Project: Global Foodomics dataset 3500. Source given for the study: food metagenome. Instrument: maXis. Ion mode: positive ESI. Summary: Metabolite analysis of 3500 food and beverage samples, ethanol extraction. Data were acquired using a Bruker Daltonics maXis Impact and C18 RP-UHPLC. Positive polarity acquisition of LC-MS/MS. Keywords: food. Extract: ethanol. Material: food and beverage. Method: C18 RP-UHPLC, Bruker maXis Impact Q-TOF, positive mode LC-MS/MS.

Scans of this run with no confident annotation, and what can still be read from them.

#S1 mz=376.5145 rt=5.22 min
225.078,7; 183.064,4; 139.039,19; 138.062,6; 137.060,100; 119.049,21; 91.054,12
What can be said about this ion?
Fragments with one fitting formula: 139.039 C7H7O3+, 137.060 C8H9O2+, 91.054 C7H7+.

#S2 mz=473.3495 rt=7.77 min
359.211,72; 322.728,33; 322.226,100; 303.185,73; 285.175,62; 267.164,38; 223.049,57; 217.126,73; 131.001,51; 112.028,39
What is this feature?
No confident match or formula.

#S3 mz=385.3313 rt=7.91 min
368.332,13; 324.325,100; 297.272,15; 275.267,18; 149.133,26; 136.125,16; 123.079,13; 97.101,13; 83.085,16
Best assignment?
Fragments with one fitting formula: 149.133 C11H17+, 97.101 C7H13+, 83.085 C6H11+.

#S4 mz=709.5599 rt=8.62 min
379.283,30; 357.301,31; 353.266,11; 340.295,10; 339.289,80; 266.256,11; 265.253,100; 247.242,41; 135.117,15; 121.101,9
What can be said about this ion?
Fragments with one fitting formula: 135.117 C10H15+, 121.101 C9H13+.

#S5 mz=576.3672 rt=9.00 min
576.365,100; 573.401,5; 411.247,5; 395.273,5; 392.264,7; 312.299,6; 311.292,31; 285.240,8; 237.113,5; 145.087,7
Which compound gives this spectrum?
Composition C29H55NO8P+; not identified further. A better scan would help confirm this.

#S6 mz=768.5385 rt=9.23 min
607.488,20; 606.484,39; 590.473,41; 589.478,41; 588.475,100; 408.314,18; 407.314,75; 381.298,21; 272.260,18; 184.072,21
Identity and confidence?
Neutral losses: C6H10O5 to 606.484, C6H12O6 to 588.475.

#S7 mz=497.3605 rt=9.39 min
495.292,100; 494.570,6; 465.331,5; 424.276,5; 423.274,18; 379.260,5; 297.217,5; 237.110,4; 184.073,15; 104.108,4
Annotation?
Best ion formula, uncertain: C30H50NaO4+. Another ion of the same compound would help confirm this. Some main peaks are unassigned, so the spectrum may be mixed.

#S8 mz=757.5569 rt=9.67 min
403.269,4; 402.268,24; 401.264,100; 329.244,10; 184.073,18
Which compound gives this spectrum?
Tentatively the lipid PC 34:3 (C42H78NO8P, [M+H]+). The selected precursor is its M+1 isotope peak. Confidence 0.51.
